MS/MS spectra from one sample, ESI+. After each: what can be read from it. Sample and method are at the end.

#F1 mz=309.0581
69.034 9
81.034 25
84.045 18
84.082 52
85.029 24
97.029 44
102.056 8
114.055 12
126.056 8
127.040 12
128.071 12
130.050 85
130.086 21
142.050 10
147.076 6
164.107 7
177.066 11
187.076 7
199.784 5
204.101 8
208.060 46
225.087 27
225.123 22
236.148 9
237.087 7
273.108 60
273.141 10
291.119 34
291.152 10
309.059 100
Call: Fragments with one fitting formula: 147.076 C5H11N2O3+, 142.050 C6H8NO3+, 130.086 C6H12NO2+, 130.050 C5H8NO3+, 128.071 C6H10NO2+, 127.040 C6H7O3+, 114.055 C5H8NO2+, 102.056 C4H8NO2+, 97.029 C5H5O2+, 85.029 C4H5O2+, 81.034 C5H5O+. Energy setting: 27.5.

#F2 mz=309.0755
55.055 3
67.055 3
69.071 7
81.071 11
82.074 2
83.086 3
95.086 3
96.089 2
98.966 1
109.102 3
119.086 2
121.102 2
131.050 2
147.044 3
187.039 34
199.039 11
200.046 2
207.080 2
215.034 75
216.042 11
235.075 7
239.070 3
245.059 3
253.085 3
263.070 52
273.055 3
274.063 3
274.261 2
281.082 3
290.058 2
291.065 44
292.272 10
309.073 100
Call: Precursor loses H2O to 291.065, CH2O2 to 263.070. Ranked ion formulas (unconfirmed): C18H13O5+ (score 0.90, explains 72%). If C18H13O5+: peaks explained: 291.065 C18H11O4+, 263.070 C17H11O3+, 239.070 C15H11O3+, 235.075 C16H11O2+, 215.034 C12H7O4+, 199.039 C12H7O3+, 187.039 C11H7O3+, 147.044 C9H7O2+. Energy setting: 27.5.

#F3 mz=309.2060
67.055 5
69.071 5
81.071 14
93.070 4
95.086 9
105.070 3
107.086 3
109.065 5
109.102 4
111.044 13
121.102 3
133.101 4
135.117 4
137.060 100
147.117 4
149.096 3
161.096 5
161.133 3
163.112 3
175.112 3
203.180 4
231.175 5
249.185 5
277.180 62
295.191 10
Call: Likely formula C18H28O4 ([M+H]+, ion C18H29O4+). Estimated probability 0.79. Energy setting: 27.5.
Peak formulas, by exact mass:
- 295.191 = C17H27O4+ (loss of CH2)
- 277.180 = C17H25O3+ (loss of CH4O)
- 249.185 = C16H25O2+ (loss of C2H4O2)
- 231.175 = C16H23O+ (loss of C2H6O3)
- 161.096 = C11H13O+
- 147.117 = C11H15+
- 137.060 = C8H9O2+
- 111.044 = C6H7O2+
- 109.102 = C8H13+
- 109.065 = C7H9O+
- 95.086 = C7H11+
- 81.071 = C6H9+
- 69.071 = C5H9+
- 67.055 = C5H7+

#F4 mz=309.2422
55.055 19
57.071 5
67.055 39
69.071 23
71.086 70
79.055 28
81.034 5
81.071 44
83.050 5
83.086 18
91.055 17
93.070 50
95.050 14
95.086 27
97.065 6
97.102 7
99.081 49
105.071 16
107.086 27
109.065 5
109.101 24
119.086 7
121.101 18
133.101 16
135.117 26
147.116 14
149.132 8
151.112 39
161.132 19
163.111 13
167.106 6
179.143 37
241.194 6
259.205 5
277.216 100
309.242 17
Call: Tentatively the lipid FA 18:3;O methyl ester (C19H32O3, [M+H]+). Estimated probability 0.63. Energy setting: 27.5.
Peak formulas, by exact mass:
- 309.242 = C19H33O3+ precursor
- 277.216 = C18H29O2+ (loss of CH4O)
- 259.205 = C18H27O+ (loss of CH6O2)
- 241.194 = C18H25+ (loss of CH8O3)
- 179.143 = C12H19O+
- 167.106 = C10H15O2+
- 163.111 = C11H15O+
- 161.132 = C12H17+
- 151.112 = C10H15O+
- 149.132 = C11H17+
- 147.116 = C11H15+
- 135.117 = C10H15+
- 133.101 = C10H13+
- 121.101 = C9H13+
- 119.086 = C9H11+
- 109.101 = C8H13+
- 109.065 = C7H9O+
- 107.086 = C8H11+
- 105.071 = C8H9+
- 99.081 = C6H11O+
- 97.102 = C7H13+
- 97.065 = C6H9O+
- 95.086 = C7H11+
- 95.050 = C6H7O+
- 93.070 = C7H9+
- 91.055 = C7H7+
- 83.086 = C6H11+
- 83.050 = C5H7O+
- 81.071 = C6H9+
- 81.034 = C5H5O+
- 79.055 = C6H7+
- 71.086 = C5H11+
- 69.071 = C5H9+
- 67.055 = C5H7+
- 57.071 = C4H9+
- 55.055 = C4H7+

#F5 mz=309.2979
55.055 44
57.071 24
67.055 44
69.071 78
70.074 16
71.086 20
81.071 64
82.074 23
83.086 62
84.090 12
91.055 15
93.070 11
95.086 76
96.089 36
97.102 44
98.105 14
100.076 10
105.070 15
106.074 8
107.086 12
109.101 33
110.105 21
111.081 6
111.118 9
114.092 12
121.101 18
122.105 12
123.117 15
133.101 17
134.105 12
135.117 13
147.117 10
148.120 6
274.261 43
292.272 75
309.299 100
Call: Precursor loses NH3 to 292.272, H2O + NH3 to 274.261. Fragments with one fitting formula: 109.101 C8H13+, 107.086 C8H11+, 105.070 C8H9+, 100.076 C5H10NO+, 97.102 C7H13+, 95.086 C7H11+, 93.070 C7H9+, 91.055 C7H7+, 83.086 C6H11+. Often a marker: 91.055 (benzyl or tropylium); isomers are possible. Energy setting: 27.5.

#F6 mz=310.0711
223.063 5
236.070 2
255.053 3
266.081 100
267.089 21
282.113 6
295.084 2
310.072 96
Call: Ion formula probably C17H12NO5+. Estimated probability 0.61. Energy setting: 27.5.
Peak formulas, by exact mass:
- 310.072 = C17H12NO5+ precursor
- 266.081 = C16H12NO3+ (loss of CO2)

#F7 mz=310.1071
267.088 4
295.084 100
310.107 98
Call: Likely formula C18H15NO4 ([M+H]+, ion C18H16NO4+). Estimated probability 0.83. Energy setting: 27.5.
Ranked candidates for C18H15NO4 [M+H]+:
- Lunamarine, COc1ccc2c(=O)cc(-c3ccc4c(c3)OCO4)n(C)c2c1, p=11%
- not listed, p=89%
Peak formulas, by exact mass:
- 310.107 = C18H16NO4+ precursor
- 295.084 = C17H13NO4+•

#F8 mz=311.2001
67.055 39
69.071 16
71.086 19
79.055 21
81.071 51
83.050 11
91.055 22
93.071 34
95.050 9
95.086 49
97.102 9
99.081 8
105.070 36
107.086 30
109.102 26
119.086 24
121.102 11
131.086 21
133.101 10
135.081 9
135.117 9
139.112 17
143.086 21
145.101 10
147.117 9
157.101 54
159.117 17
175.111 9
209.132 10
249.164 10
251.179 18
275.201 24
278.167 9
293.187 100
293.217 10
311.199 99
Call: The ion is C21H27O2+. Estimated probability 1.00. Energy setting: 27.5.
Peak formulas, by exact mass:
- 311.199 = C21H27O2+ precursor
- 251.179 = C19H23+ (loss of C2H4O2)
- 249.164 = C19H21+ (loss of C2H6O2)
- 209.132 = C16H17+
- 175.111 = C12H15O+
- 159.117 = C12H15+
- 157.101 = C12H13+
- 147.117 = C11H15+
- 145.101 = C11H13+
- 143.086 = C11H11+
- 139.112 = C9H15O+
- 135.117 = C10H15+
- 135.081 = C9H11O+
- 133.101 = C10H13+
- 131.086 = C10H11+
- 121.102 = C9H13+
- 119.086 = C9H11+
- 109.102 = C8H13+
- 107.086 = C8H11+
- 105.070 = C8H9+
- 99.081 = C6H11O+
- 97.102 = C7H13+
- 95.086 = C7H11+
- 95.050 = C6H7O+
- 93.071 = C7H9+
- 91.055 = C7H7+
- 83.050 = C5H7O+
- 81.071 = C6H9+
- 79.055 = C6H7+
- 71.086 = C5H11+
- 69.071 = C5H9+
- 67.055 = C5H7+

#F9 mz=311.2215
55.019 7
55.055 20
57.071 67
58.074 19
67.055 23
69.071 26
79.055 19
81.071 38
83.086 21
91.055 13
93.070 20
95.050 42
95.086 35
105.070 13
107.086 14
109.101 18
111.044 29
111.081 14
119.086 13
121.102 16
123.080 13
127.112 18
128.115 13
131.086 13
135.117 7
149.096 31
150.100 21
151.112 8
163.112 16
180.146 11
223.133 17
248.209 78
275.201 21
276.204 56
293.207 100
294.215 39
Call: Precursor loses 2 H2O to 275.201. Fragments with one fitting formula: 163.112 C11H15O+, 151.112 C10H15O+, 149.096 C10H13O+, 135.117 C10H15+, 127.112 C8H15O+, 123.080 C8H11O+, 121.102 C9H13+, 119.086 C9H11+, 111.081 C7H11O+, 111.044 C6H7O2+, 109.101 C8H13+, 107.086 C8H11+, 105.070 C8H9+, 95.086 C7H11+, 95.050 C6H7O+, 93.070 C7H9+, 91.055 C7H7+, 83.086 C6H11+, 81.071 C6H9+, 79.055 C6H7+. Energy setting: 27.5.

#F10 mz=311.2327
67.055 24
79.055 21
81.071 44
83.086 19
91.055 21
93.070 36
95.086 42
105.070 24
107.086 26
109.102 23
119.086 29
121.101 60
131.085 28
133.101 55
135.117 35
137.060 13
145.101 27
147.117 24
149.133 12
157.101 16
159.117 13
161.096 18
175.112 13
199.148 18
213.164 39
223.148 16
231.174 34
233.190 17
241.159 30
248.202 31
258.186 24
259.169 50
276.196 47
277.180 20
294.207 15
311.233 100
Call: Precursor loses NH3 to 294.207, H2O + NH3 to 276.196. Ranked ion formulas (unconfirmed): C17H31N2O3+ (score 0.89, explains 85%). If C17H31N2O3+: main product ions: 294.207 C17H28NO3+, 276.196 C17H26NO2+, 258.186 C17H24NO+, 248.202 C16H26NO+, 233.190 C16H25O+, 231.174 C16H23O+, 213.164 C16H21+, 199.148 C15H19+, 161.096 C11H13O+, 159.117 C12H15+, 157.101 C12H13+, 149.133 C11H17+, 147.117 C11H15+, 145.101 C11H13+, 137.060 C8H9O2+, 135.117 C10H15+, 133.101 C10H13+, 131.085 C10H11+, 121.101 C9H13+, 119.086 C9H11+, 109.102 C8H13+, 107.086 C8H11+, 105.070 C8H9+, 95.086 C7H11+, 93.070 C7H9+, 91.055 C7H7+, 83.086 C6H11+, 81.071 C6H9+, 79.055 C6H7+, 67.055 C5H7+. Energy setting: 27.5.

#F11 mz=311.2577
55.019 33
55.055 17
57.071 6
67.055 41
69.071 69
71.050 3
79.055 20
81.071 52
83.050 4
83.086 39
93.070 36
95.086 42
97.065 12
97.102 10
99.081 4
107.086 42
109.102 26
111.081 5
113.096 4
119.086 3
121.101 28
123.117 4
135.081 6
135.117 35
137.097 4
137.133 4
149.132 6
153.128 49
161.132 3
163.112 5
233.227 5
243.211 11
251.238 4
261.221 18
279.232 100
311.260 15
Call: Likely the lipid FA 18:2;O methyl ester (C19H34O3, [M+H]+). Estimated probability 0.79. Energy setting: 27.5.
Peak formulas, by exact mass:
- 311.260 = C19H35O3+ precursor
- 279.232 = C18H31O2+ (loss of CH4O)
- 261.221 = C18H29O+ (loss of CH6O2)
- 243.211 = C18H27+ (loss of CH8O3)
- 233.227 = C17H29+ (loss of C2H6O3)
- 163.112 = C11H15O+
- 153.128 = C10H17O+
- 149.132 = C11H17+
- 135.117 = C10H15+
- 135.081 = C9H11O+
- 121.101 = C9H13+
- 111.081 = C7H11O+
- 109.102 = C8H13+
- 107.086 = C8H11+
- 97.102 = C7H13+
- 97.065 = C6H9O+
- 95.086 = C7H11+
- 93.070 = C7H9+
- 83.086 = C6H11+
- 83.050 = C5H7O+
- 81.071 = C6H9+
- 79.055 = C6H7+
- 69.071 = C5H9+
- 67.055 = C5H7+
- 57.071 = C4H9+
- 55.055 = C4H7+
- 55.019 = C3H3O+

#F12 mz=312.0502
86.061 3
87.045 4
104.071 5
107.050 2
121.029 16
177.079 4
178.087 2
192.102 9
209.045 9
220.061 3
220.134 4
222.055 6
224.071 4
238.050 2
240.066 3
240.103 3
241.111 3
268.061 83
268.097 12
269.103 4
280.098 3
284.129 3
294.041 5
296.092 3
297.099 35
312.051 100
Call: Likely formula C16H9NO6 ([M+H]+, ion C16H10NO6+). Estimated probability 0.80. Energy setting: 27.5.
Ranked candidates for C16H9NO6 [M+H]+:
- 2-(4-carboxyphenyl)-1,3-dioxoisoindoline-5-carboxylic acid, O=C(O)c1ccc(N2C(=O)c3ccc(C(=O)O)cc3C2=O)cc1, p=14%
- Aristolochic acid B, O=C(O)c1cc2c(c3c1c([N+](=O)[O-])cc1ccccc13)OCO2, p=9%
- not listed, p=77%
Peak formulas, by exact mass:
- 312.051 = C16H10NO6+ precursor
- 268.061 = C15H10NO4+ (loss of CO2)
- 224.071 = C14H10NO2+ (loss of C2O4)
- 222.055 = C14H8NO2+ (loss of C2H2O4)
- 121.029 = C7H5O2+

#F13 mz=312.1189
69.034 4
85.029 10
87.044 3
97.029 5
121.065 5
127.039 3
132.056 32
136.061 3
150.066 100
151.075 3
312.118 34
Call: Likely formula C13H17N3O6 ([M+H]+, ion C13H18N3O6+). Estimated probability 0.74. Energy setting: 27.5.
Peak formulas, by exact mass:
- 312.118 = C13H18N3O6+ precursor
- 150.066 = C7H8N3O+
- 132.056 = C7H6N3+
- 121.065 = C8H9O+
- 97.029 = C5H5O2+
- 85.029 = C4H5O2+
- 69.034 = C4H5O+

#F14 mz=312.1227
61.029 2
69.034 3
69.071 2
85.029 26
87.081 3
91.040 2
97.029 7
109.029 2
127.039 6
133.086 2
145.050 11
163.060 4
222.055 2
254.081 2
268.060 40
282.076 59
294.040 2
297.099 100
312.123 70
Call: Likely formula C18H17NO4 ([M+H]+, ion C18H18NO4+). Estimated probability 0.86. Energy setting: 27.5.
Peak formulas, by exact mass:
- 312.123 = C18H18NO4+ precursor
- 297.099 = C17H15NO4+•
- 282.076 = C16H12NO4+ (loss of C2H6)
- 268.060 = C15H10NO4+ (loss of C3H8)
- 145.050 = C6H9O4+
- 127.039 = C6H7O3+
- 97.029 = C5H5O2+
- 85.029 = C4H5O2+

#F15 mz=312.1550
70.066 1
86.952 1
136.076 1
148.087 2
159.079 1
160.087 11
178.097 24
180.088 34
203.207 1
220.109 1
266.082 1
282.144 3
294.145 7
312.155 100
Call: Precursor loses H2O to 294.145. Fragments with one fitting formula: 160.087 C9H10N3+, 148.087 C8H10N3+. Energy setting: 27.5.

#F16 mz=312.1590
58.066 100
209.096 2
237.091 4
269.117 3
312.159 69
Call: Likely formula C19H22NO3 ([M]+, ion C19H22NO3+). Estimated probability 0.73. Energy setting: 27.5.
Ranked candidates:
- Thebaine, COC1=CC=C2C3Cc4ccc(OC)c5c4C2(CCN3C)C1O5 as [M+H]+, p=16%
- COc1ccc2c(c1O)-c1cc(O)cc3c1C(C2)[N+](C)(C)CC3 as [M]+, p=7%
- Quettamine ion, COc1ccc2c3c1OC(c1ccc(O)cc1)C3[N+](C)(C)CC2 as [M]+, p=5%
- COc1cc2c3c(c1O)-c1cc(O)ccc1CC3[N+](C)(C)CC2 as [M]+, p=5%
- COC1=CC=C2C3Cc4ccc(O)c5c4C2(CCN3C)C(C1)O5 as [M+H]+, p=4%
- not listed, p=63%
Peak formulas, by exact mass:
- 312.159 = C19H22NO3+ precursor
- 237.091 = C16H13O2+ (loss of C3H9NO)
- 58.066 = C3H8N+

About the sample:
Source given for the study: Coptis chinensis
Instrument: Q Exactive
Study: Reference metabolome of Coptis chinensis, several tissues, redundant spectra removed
